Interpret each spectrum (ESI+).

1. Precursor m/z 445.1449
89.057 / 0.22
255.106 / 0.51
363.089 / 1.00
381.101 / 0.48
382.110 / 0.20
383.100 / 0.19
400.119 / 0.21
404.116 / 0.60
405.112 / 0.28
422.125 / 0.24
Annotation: Ranked ion formulas (unconfirmed): C18H25N2O11+ 0.10. tR 5.3 min.

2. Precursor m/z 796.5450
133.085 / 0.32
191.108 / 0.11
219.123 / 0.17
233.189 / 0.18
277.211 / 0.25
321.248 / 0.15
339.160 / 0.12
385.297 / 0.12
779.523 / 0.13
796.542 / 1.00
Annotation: Precursor loses NH3 to 779.523. tR 6.1 min.

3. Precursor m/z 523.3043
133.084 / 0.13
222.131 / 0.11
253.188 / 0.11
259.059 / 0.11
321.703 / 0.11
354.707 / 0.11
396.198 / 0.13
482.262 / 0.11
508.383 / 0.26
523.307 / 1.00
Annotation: Best ion formula, uncertain: C30H44NaO6+. Another ion of the same compound would help confirm this. tR 5.9 min.

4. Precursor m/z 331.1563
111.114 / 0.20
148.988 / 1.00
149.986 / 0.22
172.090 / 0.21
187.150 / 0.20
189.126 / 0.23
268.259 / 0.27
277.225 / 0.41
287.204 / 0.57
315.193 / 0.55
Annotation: Best ion formula, uncertain: C14H28NaO5S+. Another ion of the same compound would help confirm this. Some main peaks are unassigned, so the spectrum may be mixed. tR 5.3 min.

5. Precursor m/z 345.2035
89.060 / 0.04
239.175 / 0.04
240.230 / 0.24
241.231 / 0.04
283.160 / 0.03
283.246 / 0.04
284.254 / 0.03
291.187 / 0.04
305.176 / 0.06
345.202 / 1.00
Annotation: Best ion formula, uncertain: C19H30NaO4+. Another ion of the same compound would help confirm this. tR 4.8 min.

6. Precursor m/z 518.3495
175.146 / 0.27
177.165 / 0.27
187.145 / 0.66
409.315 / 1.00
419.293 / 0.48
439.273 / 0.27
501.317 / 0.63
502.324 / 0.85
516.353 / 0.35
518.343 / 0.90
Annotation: Best ion formula, uncertain: C30H48NO6+. Another ion of the same compound would help confirm this. tR 5.9 min.
Peak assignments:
  175.146 = C13H19+
  177.165 = C13H21+
  419.293 = C29H39O2+ loss of CH9NO4
  501.317 = C30H45O6+ loss of NH3
  518.343 = C30H48NO6+ (precursor)

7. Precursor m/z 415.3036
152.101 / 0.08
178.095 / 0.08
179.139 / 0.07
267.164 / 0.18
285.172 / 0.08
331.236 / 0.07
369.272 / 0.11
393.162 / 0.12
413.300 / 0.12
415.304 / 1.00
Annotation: No annotation. tR 5.9 min.

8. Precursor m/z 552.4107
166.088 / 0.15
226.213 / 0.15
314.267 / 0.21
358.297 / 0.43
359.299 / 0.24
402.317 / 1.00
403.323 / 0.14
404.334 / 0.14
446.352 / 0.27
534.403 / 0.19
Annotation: Precursor loses H2O to 534.403. tR 5.4 min.

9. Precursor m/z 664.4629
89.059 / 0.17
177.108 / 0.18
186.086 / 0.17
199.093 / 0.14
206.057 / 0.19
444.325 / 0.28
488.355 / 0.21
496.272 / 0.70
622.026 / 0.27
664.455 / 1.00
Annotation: Fragments with one fitting formula: 89.059 C4H9O2+. Possible markers: 89.059 (polyethylene glycol unit). tR 5.0 min.

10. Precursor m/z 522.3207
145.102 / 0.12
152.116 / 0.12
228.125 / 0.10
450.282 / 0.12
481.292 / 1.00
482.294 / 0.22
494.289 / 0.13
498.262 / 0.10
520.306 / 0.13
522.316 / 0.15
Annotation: Precursor loses C2H4 to 494.289. Ranked ion formulas (unconfirmed): C32H44NO5+ 0.26. tR 5.5 min.

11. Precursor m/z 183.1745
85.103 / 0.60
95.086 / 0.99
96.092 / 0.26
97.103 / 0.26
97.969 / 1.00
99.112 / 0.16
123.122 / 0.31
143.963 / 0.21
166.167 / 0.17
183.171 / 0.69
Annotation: Fragments with one fitting formula: 97.103 C7H13+, 85.103 C6H13+. tR 5.2 min.

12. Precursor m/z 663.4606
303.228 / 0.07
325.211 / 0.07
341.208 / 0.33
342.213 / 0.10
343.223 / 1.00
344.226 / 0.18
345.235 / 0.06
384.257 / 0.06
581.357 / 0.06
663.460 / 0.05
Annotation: Best ion formula, uncertain: C40H64NaO6+. tR 5.7 min.
Peak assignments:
  303.228 = C18H32NaO2+
  325.211 = C20H30NaO2+
  663.460 = C40H64NaO6+ (precursor)

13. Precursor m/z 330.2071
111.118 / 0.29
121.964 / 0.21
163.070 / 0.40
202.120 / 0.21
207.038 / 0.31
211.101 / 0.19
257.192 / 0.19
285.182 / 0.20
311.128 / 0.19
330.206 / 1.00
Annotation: Fragments with one fitting formula: 111.118 C8H15+. tR 5.6 min.

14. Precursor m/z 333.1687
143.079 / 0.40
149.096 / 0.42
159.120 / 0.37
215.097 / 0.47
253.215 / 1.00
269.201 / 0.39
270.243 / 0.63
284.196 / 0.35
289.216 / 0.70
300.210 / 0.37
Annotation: Not annotated. tR 5.8 min.

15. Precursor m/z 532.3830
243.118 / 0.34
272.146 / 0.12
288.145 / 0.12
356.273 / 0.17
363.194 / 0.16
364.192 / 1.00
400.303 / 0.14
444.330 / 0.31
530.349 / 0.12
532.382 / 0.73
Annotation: Ranked ion formulas (unconfirmed): C28H54NO8+ 0.25. tR 4.9 min.

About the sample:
Organism or sample type: Homo sapiens
Acquired on: maXis
Preparation in this study: Skin swab extracts analysed by LC-MS/MS on a maXis qTOF instrument.
This injection: material: skin swab extract
Data set: skin swabs
Repository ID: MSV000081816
